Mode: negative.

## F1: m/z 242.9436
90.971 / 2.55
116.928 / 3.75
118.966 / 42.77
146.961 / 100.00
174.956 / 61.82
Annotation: Likely inorganic or metal-containing ion. Retention time: 790 s. Collision energy 35.

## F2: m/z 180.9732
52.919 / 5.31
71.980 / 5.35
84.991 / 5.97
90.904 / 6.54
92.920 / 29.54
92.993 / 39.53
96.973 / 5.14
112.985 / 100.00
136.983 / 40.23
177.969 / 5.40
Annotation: Tentative composition C3HF3NaO4-. This ion alone may not settle the call. The spectrum may be mixed. Retention time: 788 s. Collision energy 35.
Assigned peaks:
  136.983 C2HF3NaO2- loss of CO2
  112.985 C2F3O2- loss of CHNaO2
  84.991 CF3O- loss of C2HNaO3

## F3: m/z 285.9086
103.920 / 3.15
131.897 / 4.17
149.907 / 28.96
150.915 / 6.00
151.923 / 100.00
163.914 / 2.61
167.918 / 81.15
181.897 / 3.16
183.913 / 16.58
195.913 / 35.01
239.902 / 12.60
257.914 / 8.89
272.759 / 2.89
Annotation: Likely inorganic or metal-containing ion. Retention time: 788 s. Collision energy 35.

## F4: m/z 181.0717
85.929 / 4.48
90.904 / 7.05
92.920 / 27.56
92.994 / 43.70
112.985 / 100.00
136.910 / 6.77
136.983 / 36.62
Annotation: Tentative composition C6H13O6-. Some main peaks are unassigned, so the spectrum may be mixed. Retention time: 790 s. Collision energy 35.

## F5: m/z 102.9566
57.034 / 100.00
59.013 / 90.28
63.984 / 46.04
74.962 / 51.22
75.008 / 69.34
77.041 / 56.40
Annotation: Likely inorganic or metal-containing ion. This scan alone may not settle the call. Retention time: 788 s. Collision energy 35.

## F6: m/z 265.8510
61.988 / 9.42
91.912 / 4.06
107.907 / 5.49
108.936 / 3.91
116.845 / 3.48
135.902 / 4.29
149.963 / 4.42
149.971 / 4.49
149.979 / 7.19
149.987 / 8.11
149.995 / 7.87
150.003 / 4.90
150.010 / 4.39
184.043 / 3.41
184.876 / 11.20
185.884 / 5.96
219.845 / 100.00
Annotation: Likely inorganic or metal-containing ion. Retention time: 789 s. Collision energy 35.

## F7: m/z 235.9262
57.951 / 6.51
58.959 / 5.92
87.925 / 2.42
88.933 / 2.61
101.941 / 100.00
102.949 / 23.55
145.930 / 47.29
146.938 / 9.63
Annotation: Likely inorganic or metal-containing ion. Retention time: 789 s. Collision energy 35.

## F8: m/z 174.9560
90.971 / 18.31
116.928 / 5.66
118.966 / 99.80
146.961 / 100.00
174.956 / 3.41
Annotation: Probably not a sample metabolite as such: calcium adduct ion, CaC3H3O6-. Retention time: 789 s. Collision energy 35.

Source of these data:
Organism: Homo sapiens
Mass spectrometer: Thermo Fusion Tribrid Orbitrap
Preparation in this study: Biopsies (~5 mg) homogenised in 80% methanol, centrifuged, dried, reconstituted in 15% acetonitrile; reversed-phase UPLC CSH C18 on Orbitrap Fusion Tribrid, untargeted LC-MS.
Material: colon biopsy
Clinical group: ulcerative colitis
Treatment: before FMT-AID
This injection: sample source: Biopsy; chromatography: Reversed phase; ACQUITY UPLC CSH C18 (100 x 1 mm, 1.7 um)
Data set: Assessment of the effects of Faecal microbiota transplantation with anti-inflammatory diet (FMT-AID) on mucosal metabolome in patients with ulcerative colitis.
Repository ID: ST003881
